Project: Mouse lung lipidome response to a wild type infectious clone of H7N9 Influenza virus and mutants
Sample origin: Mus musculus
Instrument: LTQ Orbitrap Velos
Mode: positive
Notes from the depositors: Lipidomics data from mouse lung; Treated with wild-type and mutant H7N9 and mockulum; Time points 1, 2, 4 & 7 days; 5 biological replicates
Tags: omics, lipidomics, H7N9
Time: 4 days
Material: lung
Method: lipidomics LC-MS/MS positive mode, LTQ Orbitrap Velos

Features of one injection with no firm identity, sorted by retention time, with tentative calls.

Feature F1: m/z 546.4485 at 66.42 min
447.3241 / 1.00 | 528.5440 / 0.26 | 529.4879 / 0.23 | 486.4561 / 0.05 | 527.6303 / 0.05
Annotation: Best ion formula, uncertain: C34H60NO4+. A better scan would help confirm this. Some main peaks are unassigned, so the spectrum may be mixed.

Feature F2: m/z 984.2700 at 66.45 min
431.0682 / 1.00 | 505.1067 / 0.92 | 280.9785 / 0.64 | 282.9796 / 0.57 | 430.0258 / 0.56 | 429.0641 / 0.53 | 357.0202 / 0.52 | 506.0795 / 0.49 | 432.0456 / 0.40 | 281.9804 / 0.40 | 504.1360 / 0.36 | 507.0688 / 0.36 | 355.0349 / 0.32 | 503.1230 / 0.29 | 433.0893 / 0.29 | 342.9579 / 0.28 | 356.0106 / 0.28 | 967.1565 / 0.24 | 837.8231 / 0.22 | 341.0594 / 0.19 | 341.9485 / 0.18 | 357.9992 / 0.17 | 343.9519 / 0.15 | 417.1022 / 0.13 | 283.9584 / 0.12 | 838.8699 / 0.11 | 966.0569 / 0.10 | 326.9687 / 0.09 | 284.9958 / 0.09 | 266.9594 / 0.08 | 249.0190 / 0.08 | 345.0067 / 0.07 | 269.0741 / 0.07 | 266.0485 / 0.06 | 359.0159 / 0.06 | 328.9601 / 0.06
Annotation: Likely siloxane background ion. A better scan would help confirm this. (p = 0.93)

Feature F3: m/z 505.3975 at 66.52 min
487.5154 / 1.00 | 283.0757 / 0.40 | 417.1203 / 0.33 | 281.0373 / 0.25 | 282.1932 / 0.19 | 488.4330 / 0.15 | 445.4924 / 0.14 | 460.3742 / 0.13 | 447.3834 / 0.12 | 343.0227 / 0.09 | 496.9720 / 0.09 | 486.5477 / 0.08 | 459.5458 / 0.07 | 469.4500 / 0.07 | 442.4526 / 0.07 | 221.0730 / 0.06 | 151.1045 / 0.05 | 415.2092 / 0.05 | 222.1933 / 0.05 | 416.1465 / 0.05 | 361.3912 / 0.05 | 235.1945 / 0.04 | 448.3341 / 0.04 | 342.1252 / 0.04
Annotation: Likely siloxane background ion. A better scan would help confirm this. (p = 0.93)

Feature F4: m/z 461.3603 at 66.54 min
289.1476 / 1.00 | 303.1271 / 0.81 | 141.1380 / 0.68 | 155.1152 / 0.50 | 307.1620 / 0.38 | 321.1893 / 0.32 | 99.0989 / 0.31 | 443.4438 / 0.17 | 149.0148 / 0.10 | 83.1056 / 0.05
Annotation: Composition C29H49O4+; not identified further. A better scan would help confirm this. Some main peaks are unassigned, so the spectrum may be mixed.

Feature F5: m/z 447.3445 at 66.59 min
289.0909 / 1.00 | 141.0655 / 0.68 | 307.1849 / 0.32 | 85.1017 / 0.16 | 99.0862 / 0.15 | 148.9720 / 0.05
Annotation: Best ion formula, uncertain: C28H47O4+. A better scan would help confirm this. Some main peaks are unassigned, so the spectrum may be mixed.

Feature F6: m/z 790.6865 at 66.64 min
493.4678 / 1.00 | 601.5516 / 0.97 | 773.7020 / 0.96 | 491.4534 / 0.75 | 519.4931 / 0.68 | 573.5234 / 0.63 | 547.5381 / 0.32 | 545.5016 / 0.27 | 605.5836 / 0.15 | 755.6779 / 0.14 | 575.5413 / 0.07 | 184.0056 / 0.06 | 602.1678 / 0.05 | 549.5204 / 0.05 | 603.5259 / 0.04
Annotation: Composition C49H92NO6+; not identified further. A better scan would help confirm this.

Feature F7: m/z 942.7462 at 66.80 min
597.5646 / 1.00 | 925.8101 / 0.80 | 623.5785 / 0.27 | 621.5396 / 0.19 <C46H69+> | 647.5731 / 0.17 <C45H75O2+> | 645.5785 / 0.15 <C42H77O4+> | 599.4363 / 0.09 | 907.7240 / 0.07 | 595.5625 / 0.06 <C38H75O4+> | 337.2911 / 0.06 | 596.5616 / 0.05 <C37H74NO4+> | 924.9053 / 0.05 | 311.2444 / 0.04
Annotation: Composition C61H100NO6+; not identified further. Likely class: Glycerolipids. A better scan would help confirm this. (p = 0.98)

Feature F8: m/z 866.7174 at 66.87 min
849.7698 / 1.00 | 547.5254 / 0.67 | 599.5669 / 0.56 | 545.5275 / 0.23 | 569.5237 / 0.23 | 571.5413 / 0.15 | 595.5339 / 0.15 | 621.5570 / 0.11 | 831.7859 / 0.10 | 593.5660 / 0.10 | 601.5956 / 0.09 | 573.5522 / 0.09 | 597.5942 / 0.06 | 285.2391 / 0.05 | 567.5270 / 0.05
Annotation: Best ion formula, uncertain: C55H96NO6+.

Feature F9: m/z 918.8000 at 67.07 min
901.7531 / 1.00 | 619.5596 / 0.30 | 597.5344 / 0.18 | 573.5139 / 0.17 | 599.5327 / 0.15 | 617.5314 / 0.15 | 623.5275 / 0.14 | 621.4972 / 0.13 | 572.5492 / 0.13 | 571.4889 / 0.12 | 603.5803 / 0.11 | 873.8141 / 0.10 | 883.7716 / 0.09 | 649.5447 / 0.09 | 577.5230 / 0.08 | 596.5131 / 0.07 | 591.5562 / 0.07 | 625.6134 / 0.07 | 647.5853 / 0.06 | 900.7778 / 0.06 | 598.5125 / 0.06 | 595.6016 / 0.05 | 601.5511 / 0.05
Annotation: Best ion formula, uncertain: C57H106NO7+. The selected precursor is its M+2 isotope peak.

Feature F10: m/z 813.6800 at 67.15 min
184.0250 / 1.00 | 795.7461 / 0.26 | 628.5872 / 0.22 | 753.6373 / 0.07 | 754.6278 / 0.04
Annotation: Best ion formula, uncertain: C47H94N2O6P+. A better scan would help confirm this.

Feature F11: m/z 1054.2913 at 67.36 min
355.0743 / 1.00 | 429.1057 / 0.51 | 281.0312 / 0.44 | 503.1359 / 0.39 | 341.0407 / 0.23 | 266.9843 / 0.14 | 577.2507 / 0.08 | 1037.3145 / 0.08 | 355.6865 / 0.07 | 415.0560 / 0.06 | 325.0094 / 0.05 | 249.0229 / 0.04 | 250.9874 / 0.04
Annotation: Likely siloxane background ion. A better scan would help confirm this. (p = 0.93)

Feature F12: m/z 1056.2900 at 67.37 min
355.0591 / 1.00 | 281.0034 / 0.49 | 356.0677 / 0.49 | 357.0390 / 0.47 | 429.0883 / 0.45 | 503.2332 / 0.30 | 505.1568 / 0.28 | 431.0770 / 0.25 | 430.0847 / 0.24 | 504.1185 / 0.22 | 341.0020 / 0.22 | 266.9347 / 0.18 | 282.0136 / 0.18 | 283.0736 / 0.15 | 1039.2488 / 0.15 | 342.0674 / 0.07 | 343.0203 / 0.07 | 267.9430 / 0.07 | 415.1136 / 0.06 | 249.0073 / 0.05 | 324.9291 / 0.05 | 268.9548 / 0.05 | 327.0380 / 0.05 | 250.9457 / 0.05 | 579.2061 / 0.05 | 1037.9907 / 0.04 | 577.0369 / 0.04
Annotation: Likely siloxane background ion. A better scan would help confirm this. (p = 0.93)

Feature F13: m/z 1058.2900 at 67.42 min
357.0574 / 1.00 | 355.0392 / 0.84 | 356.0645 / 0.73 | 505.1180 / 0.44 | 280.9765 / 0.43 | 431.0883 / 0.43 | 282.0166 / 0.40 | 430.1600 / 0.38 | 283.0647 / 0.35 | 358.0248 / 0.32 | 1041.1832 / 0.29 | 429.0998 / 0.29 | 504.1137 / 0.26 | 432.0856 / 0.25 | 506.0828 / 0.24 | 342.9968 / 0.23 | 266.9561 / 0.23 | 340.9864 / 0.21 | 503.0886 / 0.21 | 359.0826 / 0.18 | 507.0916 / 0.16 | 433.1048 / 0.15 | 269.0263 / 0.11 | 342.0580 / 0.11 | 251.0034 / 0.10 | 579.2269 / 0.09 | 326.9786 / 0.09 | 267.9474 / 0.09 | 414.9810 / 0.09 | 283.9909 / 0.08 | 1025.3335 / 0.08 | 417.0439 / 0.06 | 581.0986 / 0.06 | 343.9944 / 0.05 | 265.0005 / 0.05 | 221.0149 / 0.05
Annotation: Likely siloxane background ion. A better scan would help confirm this. (p = 0.93)

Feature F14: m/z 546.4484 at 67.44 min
447.3598 / 1.00 <C32H47O+ (C2H13NO3 lost)> | 529.4845 / 0.40 | 528.5200 / 0.32 | 527.6256 / 0.06 | 511.4378 / 0.04
Annotation: Best ion formula, uncertain: C34H60NO4+. (p = 0.80)

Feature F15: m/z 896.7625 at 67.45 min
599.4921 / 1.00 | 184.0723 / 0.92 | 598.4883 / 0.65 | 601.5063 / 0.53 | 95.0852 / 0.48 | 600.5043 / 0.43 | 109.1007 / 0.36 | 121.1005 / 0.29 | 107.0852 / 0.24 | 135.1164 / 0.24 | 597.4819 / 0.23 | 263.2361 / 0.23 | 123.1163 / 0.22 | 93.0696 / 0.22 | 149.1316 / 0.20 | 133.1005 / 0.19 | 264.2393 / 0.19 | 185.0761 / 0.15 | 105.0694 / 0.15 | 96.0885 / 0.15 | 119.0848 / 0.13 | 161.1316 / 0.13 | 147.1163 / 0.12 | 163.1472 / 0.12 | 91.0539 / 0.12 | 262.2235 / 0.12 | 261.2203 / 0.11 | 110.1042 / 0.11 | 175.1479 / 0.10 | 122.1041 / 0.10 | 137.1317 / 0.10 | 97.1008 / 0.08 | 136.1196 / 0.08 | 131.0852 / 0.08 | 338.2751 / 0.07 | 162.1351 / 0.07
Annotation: By mass alone: 163.1472 C12H19+, 161.1316 C12H17+, 149.1316 C11H17+, 147.1163 C11H15+, 137.1317 C10H17+, 135.1164 C10H15+, 133.1005 C10H13+, 131.0852 C10H11+, 123.1163 C9H15+, 121.1005 C9H13+, 119.0848 C9H11+, 109.1007 C8H13+, 107.0852 C8H11+, 105.0694 C8H9+, 97.1008 C7H13+, 95.0852 C7H11+, 93.0696 C7H9+, 91.0539 C7H7+. No confident formula. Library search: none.

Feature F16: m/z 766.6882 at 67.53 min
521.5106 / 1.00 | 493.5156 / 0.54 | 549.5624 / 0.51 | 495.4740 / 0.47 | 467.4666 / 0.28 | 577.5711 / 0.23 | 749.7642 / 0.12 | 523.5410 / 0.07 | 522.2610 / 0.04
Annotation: Composition C47H92NO6+; not identified further. A better scan would help confirm this.
